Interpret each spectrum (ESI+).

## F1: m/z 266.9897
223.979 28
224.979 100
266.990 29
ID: Likely inorganic or metal-containing ion. Estimated probability 0.80. tR 64.7 min.

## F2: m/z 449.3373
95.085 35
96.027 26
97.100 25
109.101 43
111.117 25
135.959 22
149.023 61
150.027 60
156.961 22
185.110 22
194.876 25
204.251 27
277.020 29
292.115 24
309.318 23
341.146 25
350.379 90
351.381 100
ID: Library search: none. No confident formula. Fragments with one fitting formula: 111.117 C8H15+, 109.101 C8H13+, 95.085 C7H11+. tR 64.7 min.

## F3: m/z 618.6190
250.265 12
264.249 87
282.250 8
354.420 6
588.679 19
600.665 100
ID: Ion formula C41H80NO2+; adduct and structure open. This scan alone may not settle the call. Much of the strong signal is not assigned to this ion. tR 64.8 min.

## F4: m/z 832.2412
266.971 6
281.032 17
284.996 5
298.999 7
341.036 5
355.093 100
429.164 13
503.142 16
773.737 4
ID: Likely siloxane background ion. This scan alone may not settle the call. Estimated probability 0.93. tR 65.1 min.

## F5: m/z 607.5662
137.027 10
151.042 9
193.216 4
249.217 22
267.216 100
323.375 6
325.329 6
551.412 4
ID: Ion formula C39H75O4+; adduct and structure open. This scan alone may not settle the call. tR 65.2 min.

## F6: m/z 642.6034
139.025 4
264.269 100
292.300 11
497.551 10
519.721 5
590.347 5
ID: Ion formula probably C39H80NO5+. This scan alone may not settle the call. Estimated probability 0.87. tR 65.2 min.
Fragment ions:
  m/z 264.269 C18H34N+
  m/z 292.300 C20H38N+

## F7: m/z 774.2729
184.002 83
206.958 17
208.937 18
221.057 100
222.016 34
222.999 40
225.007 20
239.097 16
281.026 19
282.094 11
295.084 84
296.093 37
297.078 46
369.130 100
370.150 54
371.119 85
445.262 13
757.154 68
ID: Likely siloxane background ion. This scan alone may not settle the call. Estimated probability 0.93. tR 65.3 min.

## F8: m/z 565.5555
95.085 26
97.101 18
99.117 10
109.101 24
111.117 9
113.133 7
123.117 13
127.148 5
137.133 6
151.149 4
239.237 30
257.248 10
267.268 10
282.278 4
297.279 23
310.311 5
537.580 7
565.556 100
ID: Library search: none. Formula candidates: C37H73O3+, score 0.83. The first would be C37H72O3 as [M+H]+. If C37H73O3+: main product ions: 297.279 C19H37O2+, 267.268 C18H35O+, 257.248 C16H33O2+, 239.237 C16H31O+, 151.149 C11H19+, 137.133 C10H17+, 127.148 C9H19+, 123.117 C9H15+, 113.133 C8H17+, 111.117 C8H15+, 109.101 C8H13+, 99.117 C7H15+, 97.101 C7H13+, 95.085 C7H11+. tR 65.3 min.

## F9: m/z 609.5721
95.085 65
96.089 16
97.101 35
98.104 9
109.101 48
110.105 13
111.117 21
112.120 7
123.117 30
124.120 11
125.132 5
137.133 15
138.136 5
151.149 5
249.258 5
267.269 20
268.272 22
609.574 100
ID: Ion formula probably C39H75O4+. What was isolated is the M+2 isotope of that ion. Estimated probability 0.51. tR 65.4 min.

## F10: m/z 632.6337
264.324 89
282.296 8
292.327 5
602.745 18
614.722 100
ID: Ion formula probably C42H82NO2+. This scan alone may not settle the call. Much of the strong signal is not assigned to this ion. tR 65.5 min.

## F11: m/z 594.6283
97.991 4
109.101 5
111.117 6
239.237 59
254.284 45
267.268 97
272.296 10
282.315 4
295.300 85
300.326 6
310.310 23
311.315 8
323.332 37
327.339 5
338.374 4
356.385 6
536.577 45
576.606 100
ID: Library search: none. No confident formula. Fragments with one fitting formula: 111.117 C8H15+, 109.101 C8H13+. tR 65.5 min.

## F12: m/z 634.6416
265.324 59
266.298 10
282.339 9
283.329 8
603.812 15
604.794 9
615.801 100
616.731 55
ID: Likely inorganic or metal-containing ion. Estimated probability 0.80. tR 65.6 min.

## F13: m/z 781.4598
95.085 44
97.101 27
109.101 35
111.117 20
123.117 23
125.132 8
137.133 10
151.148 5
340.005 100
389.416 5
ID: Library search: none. No confident formula. Fragments with one fitting formula: 137.133 C10H17+, 125.132 C9H17+, 123.117 C9H15+, 111.117 C8H15+, 109.101 C8H13+, 97.101 C7H13+, 95.085 C7H11+. tR 65.9 min.

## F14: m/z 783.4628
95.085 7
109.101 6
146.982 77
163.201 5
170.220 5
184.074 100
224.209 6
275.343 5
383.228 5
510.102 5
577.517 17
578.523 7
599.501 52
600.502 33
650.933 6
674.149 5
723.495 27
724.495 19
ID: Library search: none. No confident formula. Fragments with one fitting formula: 109.101 C8H13+, 95.085 C7H11+. tR 65.9 min.

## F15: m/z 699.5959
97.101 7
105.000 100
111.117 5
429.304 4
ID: Ion formula probably C42H83O5S+. Estimated probability 0.58. tR 65.9 min.
Candidates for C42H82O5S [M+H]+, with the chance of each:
  octadecyl 3-(3-octadecoxy-3-oxopropyl)sulfinylpropanoate, CCCCCCCCCCCCCCCCCCOC(=O)CCS(=O)CCC(=O)OCCCCCCCCCCCCCCCCCC: 23%
  CC(C)CCCCCCCCCCCCCCCOC(=O)CC[S+]([O-])CCC(=O)OCCCCCCCCCCCCCCCC(C)C (in silico): 3%
  none of these: 74%
Fragment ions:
  m/z 97.101 C7H13+
  m/z 105.000 C3H5O2S+
  m/z 111.117 C8H15+
  m/z 429.304 C24H45O4S+

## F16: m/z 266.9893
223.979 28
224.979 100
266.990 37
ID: Likely inorganic or metal-containing ion. Estimated probability 0.80. tR 66.0 min.

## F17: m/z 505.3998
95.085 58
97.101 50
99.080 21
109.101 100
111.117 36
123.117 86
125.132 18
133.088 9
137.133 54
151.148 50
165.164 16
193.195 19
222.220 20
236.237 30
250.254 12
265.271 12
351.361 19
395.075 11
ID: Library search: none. Formula candidates: C30H53N2O4+, score 0.85. The first would be C30H52N2O4 as [M+H]+. If C30H53N2O4+: peaks explained: 351.361 C24H47O+, 250.254 C17H32N+, 236.237 C16H30N+, 193.195 C14H25+, 165.164 C12H21+, 151.148 C11H19+, 137.133 C10H17+, 125.132 C9H17+, 123.117 C9H15+, 111.117 C8H15+, 109.101 C8H13+, 99.080 C6H11O+, 97.101 C7H13+, 95.085 C7H11+. tR 66.2 min.

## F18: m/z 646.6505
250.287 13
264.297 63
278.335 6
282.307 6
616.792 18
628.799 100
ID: Ion formula C43H84NO2+; adduct and structure open. This scan alone may not settle the call. Much of the strong signal is not assigned to this ion. tR 66.6 min.

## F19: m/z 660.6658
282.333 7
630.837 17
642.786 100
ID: Ion formula C44H86NO2+; adduct and structure open. This scan alone may not settle the call. Much of the strong signal is not assigned to this ion. tR 67.2 min.

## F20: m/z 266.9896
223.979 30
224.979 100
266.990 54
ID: Likely inorganic or metal-containing ion. Estimated probability 0.80. tR 67.3 min.

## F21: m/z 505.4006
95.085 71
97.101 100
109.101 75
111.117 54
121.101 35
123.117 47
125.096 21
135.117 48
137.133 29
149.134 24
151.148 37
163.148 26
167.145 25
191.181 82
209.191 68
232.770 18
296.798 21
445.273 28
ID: Ion formula probably C30H53N2O4+. This scan alone may not settle the call. Estimated probability 0.78. tR 67.4 min.
Fragment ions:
  m/z 95.085 C7H11+
  m/z 97.101 C7H13+
  m/z 109.101 C8H13+
  m/z 111.117 C8H15+
  m/z 121.101 C9H13+
  m/z 123.117 C9H15+
  m/z 125.096 C8H13O+
  m/z 135.117 C10H15+
  m/z 137.133 C10H17+
  m/z 151.148 C11H19+
  m/z 163.148 C12H19+
  m/z 191.181 C14H23+
  m/z 209.191 C14H25O+

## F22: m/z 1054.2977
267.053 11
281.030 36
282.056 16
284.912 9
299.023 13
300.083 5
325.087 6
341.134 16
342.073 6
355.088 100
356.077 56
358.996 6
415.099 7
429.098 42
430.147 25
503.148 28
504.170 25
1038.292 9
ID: Likely siloxane background ion. This scan alone may not settle the call. Estimated probability 0.93. tR 68.3 min.

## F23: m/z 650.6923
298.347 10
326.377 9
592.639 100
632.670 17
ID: Likely inorganic or metal-containing ion. This scan alone may not settle the call. Estimated probability 0.78. tR 68.5 min.

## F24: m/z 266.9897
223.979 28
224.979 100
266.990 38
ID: Likely inorganic or metal-containing ion. Estimated probability 0.80. tR 68.6 min.

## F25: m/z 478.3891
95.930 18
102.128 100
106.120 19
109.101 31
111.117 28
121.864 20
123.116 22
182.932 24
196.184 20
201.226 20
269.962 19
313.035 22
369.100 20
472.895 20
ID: Ion formula probably C29H52NO4+. tR 68.7 min.

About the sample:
Species: Homo sapiens
Instrument: LTQ Orbitrap Velos
Run details: time: 36 h; treatment: mock infection (no virus); method: lipidomics LC-MS/MS, positive mode, HSS T3, LTQ Orbitrap Velos; material: primary lung fibroblasts
Study: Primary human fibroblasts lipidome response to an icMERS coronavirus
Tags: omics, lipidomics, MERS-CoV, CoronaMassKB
